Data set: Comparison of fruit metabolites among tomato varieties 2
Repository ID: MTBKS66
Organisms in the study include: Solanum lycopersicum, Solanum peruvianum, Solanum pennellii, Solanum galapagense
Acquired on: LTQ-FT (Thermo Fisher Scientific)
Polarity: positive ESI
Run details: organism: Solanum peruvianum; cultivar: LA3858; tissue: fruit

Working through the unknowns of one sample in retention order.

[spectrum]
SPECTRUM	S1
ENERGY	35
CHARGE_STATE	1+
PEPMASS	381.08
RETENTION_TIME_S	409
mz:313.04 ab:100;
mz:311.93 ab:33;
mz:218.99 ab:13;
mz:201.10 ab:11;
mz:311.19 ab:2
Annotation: Likely inorganic or metal-containing ion. A better scan would help confirm this.

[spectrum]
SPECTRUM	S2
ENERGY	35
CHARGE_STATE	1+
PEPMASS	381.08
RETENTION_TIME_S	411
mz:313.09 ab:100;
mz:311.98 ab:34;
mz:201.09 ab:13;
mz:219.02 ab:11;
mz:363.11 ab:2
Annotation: Likely inorganic or metal-containing ion. A better scan would help confirm this.

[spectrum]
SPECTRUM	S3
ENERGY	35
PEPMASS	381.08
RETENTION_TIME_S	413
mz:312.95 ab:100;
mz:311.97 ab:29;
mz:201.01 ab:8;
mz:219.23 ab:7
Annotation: Likely inorganic or metal-containing ion.

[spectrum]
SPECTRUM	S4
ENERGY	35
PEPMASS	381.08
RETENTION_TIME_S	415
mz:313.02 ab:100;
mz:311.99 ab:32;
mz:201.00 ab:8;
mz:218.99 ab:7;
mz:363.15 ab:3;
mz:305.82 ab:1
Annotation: Likely inorganic or metal-containing ion. A better scan would help confirm this.

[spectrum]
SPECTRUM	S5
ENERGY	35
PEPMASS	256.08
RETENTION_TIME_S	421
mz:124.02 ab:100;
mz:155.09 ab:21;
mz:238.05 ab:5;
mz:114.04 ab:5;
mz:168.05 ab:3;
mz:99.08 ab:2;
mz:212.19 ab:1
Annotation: Tentative composition C11H14NO6+. A better scan would help confirm this.

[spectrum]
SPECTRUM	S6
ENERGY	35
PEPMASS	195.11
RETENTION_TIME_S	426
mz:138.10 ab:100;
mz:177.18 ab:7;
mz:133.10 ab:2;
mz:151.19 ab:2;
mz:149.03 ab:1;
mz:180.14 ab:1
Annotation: Tentative composition C10H15N2O2+. A better scan would help confirm this.

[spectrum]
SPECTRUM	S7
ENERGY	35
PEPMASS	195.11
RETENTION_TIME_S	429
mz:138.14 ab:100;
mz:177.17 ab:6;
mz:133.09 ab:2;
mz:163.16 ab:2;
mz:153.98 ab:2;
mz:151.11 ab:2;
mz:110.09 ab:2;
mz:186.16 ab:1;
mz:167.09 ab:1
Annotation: Tentative composition C10H15N2O2+. A better scan would help confirm this.

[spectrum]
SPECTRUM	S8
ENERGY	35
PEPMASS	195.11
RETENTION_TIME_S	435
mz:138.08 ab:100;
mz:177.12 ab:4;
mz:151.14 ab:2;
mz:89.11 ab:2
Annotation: Tentative composition C10H15N2O2+. A better scan would help confirm this. The spectrum may be mixed.

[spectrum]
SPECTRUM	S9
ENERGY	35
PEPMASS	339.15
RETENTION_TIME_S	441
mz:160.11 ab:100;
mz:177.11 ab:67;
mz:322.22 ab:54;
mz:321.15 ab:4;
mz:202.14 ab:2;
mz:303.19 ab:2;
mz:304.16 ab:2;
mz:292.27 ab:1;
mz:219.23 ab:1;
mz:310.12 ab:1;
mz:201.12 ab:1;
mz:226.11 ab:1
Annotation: Likely formula C16H22N2O6 ([M+H]+, ion C16H23N2O6+). A better scan would help confirm this.
Structure candidates for C16H22N2O6 [M+H]+, most likely first: NCCc1c[nH]c2ccc(OC3OC(CO)C(O)C(O)C3O)cc12 (in silico): 0.07 | NCCc1cn(C2CC(O)C(O)C(O)(CO)O2)c2ccc(O)cc12: 0.03 | something else: 0.90

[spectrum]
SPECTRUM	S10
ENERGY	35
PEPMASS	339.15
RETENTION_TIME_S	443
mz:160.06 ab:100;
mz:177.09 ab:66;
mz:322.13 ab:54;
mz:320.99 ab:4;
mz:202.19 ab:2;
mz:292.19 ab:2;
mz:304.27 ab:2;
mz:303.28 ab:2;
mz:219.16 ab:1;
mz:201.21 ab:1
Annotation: Likely formula C16H22N2O6 ([M+H]+, ion C16H23N2O6+). A better scan would help confirm this.
Structure candidates for C16H22N2O6 [M+H]+, most likely first: NCCc1c[nH]c2ccc(OC3OC(CO)C(O)C(O)C3O)cc12 (in silico): 0.08 | NCCc1cn(C2CC(O)C(O)C(O)(CO)O2)c2ccc(O)cc12: 0.03 | something else: 0.89

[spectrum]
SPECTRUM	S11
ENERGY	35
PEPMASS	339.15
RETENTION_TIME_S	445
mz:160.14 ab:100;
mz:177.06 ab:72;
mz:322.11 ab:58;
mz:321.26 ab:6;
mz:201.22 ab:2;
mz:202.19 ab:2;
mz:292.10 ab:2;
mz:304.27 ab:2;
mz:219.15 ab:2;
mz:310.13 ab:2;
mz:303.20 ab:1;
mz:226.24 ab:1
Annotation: The ion is C16H23N2O6+. A better scan would help confirm this.

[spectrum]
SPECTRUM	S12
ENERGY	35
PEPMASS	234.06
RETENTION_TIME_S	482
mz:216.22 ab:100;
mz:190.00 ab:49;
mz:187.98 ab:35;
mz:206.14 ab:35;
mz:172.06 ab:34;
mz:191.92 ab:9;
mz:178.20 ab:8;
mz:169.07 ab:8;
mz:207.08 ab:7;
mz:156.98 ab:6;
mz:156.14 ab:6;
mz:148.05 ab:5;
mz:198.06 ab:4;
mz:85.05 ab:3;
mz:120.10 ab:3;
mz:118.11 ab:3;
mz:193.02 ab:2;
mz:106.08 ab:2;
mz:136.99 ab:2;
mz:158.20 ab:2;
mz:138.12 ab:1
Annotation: Tentative composition C8H12NO7+. Another ion of the same compound would help confirm this.

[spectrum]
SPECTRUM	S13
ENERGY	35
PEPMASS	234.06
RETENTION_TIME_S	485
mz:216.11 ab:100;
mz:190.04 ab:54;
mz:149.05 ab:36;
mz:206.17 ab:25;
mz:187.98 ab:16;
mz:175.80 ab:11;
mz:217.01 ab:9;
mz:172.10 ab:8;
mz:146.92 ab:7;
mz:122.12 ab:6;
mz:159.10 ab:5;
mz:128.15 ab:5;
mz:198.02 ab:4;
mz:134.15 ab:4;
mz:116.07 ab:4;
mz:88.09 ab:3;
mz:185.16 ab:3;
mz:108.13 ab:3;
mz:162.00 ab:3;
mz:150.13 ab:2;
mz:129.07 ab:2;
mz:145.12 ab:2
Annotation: Tentative composition C8H12NO7+. Another ion of the same compound would help confirm this.

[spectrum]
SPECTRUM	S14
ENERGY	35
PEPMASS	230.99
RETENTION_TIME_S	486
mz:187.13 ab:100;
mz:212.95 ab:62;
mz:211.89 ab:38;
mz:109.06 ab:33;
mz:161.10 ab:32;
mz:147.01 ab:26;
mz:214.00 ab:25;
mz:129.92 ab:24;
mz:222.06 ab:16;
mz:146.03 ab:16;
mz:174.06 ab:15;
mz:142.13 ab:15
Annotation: Tentative composition C6H8KO7+. Another ion of the same compound would help confirm this.

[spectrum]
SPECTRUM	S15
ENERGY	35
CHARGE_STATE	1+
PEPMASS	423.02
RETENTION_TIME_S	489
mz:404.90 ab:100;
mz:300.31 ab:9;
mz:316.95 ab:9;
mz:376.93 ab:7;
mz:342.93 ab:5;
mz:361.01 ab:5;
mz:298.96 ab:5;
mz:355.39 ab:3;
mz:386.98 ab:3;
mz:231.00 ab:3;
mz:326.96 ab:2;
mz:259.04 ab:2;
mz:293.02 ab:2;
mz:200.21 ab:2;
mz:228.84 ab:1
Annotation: Likely inorganic or metal-containing ion.

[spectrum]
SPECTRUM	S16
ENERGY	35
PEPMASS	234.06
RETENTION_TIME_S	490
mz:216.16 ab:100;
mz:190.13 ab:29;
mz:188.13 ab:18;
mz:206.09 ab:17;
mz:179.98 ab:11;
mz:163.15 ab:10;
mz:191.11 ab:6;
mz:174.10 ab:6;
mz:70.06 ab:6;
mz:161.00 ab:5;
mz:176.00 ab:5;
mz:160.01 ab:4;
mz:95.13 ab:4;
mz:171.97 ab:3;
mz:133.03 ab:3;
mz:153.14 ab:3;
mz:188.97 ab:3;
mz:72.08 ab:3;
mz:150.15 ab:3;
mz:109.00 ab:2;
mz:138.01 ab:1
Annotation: Tentative composition C8H12NO7+. Another ion of the same compound would help confirm this.

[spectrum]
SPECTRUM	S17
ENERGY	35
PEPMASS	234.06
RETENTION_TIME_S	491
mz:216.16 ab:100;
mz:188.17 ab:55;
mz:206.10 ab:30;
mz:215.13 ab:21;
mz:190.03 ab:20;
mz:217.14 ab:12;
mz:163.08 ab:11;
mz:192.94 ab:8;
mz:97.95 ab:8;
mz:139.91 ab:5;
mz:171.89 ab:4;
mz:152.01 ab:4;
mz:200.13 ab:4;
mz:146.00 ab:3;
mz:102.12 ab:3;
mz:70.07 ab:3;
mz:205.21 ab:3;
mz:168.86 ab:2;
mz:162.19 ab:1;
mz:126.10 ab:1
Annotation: Tentative composition C8H12NO7+. Another ion of the same compound would help confirm this.

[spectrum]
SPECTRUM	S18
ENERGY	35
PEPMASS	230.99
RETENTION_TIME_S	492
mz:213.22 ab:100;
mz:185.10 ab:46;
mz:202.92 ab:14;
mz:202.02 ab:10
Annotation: Tentative composition C6H8KO7+. Another ion of the same compound would help confirm this.

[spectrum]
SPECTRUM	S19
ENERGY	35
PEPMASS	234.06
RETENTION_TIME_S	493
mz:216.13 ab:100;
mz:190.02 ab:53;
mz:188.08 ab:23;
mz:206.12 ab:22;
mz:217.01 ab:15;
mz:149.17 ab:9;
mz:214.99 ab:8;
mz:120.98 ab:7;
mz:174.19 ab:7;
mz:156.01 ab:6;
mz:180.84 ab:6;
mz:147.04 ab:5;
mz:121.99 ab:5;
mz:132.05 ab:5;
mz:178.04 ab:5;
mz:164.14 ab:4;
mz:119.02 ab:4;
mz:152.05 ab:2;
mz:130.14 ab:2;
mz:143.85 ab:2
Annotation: Tentative composition C8H12NO7+. Another ion of the same compound would help confirm this.
